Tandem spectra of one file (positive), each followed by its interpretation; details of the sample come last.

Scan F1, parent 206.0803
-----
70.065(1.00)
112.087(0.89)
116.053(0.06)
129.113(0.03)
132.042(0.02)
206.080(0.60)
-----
By mass alone: 112.087 C5H10N3+, 70.065 C4H8N+. Commonly read as 70.065 (proline immonium), though other structures fit. It comes off at 434 s.

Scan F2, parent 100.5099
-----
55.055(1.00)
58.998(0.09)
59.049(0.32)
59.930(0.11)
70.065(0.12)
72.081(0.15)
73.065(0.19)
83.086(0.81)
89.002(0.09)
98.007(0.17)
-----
Unassigned. It comes off at 448 s.

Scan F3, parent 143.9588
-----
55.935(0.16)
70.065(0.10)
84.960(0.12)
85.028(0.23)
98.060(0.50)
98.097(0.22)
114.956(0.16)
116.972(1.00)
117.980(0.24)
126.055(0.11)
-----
Reads as inorganic or metal-containing ion. It comes off at 428 s.

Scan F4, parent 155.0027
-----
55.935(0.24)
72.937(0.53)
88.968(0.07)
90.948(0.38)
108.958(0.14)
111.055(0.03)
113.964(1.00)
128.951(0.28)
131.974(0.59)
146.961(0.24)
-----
Reads as inorganic or metal-containing ion. It comes off at 438 s.

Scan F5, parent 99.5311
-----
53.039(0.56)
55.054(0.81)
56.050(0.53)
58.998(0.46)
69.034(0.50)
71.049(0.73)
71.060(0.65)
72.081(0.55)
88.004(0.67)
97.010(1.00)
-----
Unknown. It comes off at 434 s.

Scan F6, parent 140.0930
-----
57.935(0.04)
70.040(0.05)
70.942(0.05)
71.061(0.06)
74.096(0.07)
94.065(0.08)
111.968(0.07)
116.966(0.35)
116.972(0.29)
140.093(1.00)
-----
Tentative composition C5H10N5+. This spectrum alone may not be enough to confirm it. It comes off at 434 s.

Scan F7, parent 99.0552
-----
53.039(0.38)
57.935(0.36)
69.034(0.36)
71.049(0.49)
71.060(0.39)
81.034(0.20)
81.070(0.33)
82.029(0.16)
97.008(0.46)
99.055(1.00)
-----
Precursor loses NH3 to 82.029, CO to 71.060. Assigned ions: 82.029 C4H4NO+, 71.060 C3H7N2+. The ion is C4H7N2O+. It comes off at 425 s.

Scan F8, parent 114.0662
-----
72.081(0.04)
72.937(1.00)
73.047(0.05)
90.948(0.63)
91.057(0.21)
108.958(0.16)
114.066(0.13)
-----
Tentative composition C4H8N3O+. This spectrum alone may not be enough to confirm it. Some main peaks are unassigned, so the spectrum may be mixed. It comes off at 435 s.

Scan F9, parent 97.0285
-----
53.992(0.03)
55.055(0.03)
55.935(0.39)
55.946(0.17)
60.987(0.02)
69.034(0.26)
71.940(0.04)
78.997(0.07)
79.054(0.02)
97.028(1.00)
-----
Precursor loses CO to 69.034. Tentative composition C5H5O2+. It comes off at 423 s.

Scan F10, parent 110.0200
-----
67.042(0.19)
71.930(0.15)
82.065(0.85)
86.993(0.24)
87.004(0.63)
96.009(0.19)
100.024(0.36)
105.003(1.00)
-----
Likely magnesium adduct ion: MgC2H4N3O+. This scan alone may not settle the call. It comes off at 450 s.

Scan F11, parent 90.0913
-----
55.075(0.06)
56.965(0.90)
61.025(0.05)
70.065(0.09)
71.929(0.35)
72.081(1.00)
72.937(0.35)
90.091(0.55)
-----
Precursor loses H2O to 72.081. Tentatively Dimethylethanolamine, CN(C)CCO or a related isomer (C4H11NO, [M+H]+). It comes off at 449 s.

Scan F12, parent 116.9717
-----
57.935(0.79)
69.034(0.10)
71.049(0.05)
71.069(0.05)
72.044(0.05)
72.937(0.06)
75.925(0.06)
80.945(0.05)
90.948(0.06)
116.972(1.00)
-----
Reads as inorganic or metal-containing ion. It comes off at 426 s.

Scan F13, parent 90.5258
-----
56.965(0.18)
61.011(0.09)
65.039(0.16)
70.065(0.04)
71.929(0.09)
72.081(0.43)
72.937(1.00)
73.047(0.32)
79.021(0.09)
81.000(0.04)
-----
Unknown. It comes off at 433 s.

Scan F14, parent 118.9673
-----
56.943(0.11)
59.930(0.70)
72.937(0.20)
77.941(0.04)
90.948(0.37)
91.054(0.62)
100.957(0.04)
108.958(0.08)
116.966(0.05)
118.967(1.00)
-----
Reads as inorganic or metal-containing ion. It comes off at 428 s.

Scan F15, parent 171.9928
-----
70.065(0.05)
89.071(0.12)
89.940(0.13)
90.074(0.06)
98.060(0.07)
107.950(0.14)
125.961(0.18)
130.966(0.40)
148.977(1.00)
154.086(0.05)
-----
Reads as inorganic or metal-containing ion. It comes off at 448 s.

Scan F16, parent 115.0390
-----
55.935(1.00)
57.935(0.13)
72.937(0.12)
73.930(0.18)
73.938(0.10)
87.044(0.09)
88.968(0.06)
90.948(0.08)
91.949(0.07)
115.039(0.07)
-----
The ion is C5H7O3+. This scan alone may not settle the call. Some main peaks are unassigned, so the spectrum may be mixed. It comes off at 427 s.

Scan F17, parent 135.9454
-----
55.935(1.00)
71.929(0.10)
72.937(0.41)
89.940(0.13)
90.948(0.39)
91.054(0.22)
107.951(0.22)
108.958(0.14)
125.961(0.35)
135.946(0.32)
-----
Reads as inorganic or metal-containing ion. It comes off at 424 s.

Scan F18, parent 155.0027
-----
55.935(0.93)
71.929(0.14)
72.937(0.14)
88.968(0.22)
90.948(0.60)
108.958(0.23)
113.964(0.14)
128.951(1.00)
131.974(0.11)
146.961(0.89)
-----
Reads as inorganic or metal-containing ion. It comes off at 424 s.

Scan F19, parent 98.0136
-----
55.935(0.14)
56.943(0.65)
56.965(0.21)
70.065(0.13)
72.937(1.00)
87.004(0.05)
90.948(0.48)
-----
Reads as inorganic or metal-containing ion. It comes off at 432 s.

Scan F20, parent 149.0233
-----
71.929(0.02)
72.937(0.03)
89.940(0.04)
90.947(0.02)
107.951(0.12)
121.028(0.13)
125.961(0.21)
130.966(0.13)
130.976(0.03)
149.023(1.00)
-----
Reads as inorganic or metal-containing ion. It comes off at 426 s.

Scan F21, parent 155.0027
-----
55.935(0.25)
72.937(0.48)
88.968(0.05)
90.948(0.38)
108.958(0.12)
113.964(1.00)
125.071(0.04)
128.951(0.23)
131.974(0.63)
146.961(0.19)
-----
Reads as inorganic or metal-containing ion. It comes off at 445 s.

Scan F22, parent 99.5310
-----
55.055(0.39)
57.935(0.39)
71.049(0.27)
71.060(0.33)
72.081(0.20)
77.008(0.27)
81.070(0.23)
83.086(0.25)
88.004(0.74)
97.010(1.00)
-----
No annotation. It comes off at 440 s.

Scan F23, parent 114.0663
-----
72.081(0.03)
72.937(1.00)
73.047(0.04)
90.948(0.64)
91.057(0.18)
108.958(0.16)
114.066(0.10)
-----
Tentative composition C4H8N3O+. May be an in-source fragment. Some main peaks are unassigned, so the spectrum may be mixed. It comes off at 443 s.

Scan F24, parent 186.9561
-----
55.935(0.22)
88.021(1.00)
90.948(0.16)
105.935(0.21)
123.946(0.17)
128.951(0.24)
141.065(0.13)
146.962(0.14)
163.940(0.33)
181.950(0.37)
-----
Reads as inorganic or metal-containing ion. It comes off at 442 s.

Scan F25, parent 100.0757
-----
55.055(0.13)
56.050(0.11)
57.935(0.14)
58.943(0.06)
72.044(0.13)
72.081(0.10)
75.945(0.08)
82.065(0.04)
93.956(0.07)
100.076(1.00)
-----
Precursor loses H2O to 82.065, CO to 72.081, C2H4 to 72.044, CH3NO to 55.055. The ion is C5H10NO+. It comes off at 426 s.

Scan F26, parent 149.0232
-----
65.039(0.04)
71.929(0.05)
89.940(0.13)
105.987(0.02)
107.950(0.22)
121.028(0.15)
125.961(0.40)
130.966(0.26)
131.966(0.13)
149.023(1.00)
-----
Reads as inorganic or metal-containing ion. It comes off at 449 s.

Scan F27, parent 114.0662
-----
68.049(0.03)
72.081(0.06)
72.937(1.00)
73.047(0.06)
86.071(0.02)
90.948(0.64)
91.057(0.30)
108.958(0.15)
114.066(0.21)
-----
Tentative composition C4H8N3O+. May be an in-source fragment. Some main peaks are unassigned, so the spectrum may be mixed. It comes off at 426 s.

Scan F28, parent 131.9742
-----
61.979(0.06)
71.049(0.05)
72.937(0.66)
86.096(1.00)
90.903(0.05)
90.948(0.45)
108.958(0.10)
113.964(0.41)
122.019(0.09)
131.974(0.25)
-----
Likely iron adduct ion: FeC2H6NO2+. It comes off at 432 s.

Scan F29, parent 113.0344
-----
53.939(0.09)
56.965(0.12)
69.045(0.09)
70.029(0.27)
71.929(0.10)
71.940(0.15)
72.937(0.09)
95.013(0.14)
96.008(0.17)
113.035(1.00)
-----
Precursor loses NH3 to 96.008, HNCO to 70.029, CO2 to 69.045. Main product ions: 96.008 C4H2NO2+, 70.029 C3H4NO+, 69.045 C3H5N2+. Likely formula C4H4N2O2 ([M+H]+, ion C4H5N2O2+). It comes off at 427 s.

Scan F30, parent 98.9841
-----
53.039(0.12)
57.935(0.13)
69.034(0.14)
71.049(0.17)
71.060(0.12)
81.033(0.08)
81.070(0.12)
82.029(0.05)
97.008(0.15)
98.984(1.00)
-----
No annotation. It comes off at 425 s.

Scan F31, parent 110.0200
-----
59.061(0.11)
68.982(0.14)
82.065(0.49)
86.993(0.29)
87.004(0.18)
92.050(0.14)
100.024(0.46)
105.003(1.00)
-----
Unknown. It comes off at 436 s.

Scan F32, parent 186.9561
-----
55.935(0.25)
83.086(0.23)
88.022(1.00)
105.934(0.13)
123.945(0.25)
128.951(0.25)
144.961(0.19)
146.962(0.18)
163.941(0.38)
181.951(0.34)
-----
Reads as inorganic or metal-containing ion. It comes off at 435 s.

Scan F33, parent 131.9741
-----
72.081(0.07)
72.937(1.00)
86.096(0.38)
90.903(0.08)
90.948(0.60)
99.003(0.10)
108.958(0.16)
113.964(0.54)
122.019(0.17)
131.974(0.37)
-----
Reads as inorganic or metal-containing ion. It comes off at 449 s.

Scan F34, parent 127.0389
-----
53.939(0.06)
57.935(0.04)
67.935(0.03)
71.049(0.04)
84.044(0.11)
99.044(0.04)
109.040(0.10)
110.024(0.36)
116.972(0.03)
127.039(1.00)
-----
Precursor loses CO to 99.044. The ion is C6H7O3+. It comes off at 439 s.

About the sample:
Source: Homo sapiens
Method: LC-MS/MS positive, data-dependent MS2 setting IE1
Material: plasma
Title: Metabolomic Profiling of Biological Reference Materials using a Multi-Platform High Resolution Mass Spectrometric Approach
